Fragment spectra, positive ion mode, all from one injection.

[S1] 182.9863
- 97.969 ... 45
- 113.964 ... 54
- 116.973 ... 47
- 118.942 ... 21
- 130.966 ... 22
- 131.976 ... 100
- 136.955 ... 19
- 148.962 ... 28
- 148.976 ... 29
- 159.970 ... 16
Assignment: Likely inorganic or metal-containing ion. A better scan would help confirm this. RT 12.6 min.

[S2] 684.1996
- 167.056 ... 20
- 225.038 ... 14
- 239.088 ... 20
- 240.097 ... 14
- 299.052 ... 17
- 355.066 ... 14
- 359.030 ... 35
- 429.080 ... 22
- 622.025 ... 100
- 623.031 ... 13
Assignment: Likely siloxane background ion. A better scan would help confirm this. RT 13.0 min.

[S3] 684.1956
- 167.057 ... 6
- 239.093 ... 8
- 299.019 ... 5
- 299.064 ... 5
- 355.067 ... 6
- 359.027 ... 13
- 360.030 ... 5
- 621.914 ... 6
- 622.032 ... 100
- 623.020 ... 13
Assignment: Likely siloxane background ion. A better scan would help confirm this. RT 13.3 min.

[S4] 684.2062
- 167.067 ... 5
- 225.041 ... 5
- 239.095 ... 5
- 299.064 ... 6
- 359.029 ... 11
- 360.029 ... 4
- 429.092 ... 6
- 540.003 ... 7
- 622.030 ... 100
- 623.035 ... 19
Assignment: Likely siloxane background ion. A better scan would help confirm this. RT 13.7 min.

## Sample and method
Source given for the study: animalia
MS platform: maXis
Preparation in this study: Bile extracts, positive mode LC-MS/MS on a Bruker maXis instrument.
Material: bile
Method: positive mode LC-MS/MS, maXis
Data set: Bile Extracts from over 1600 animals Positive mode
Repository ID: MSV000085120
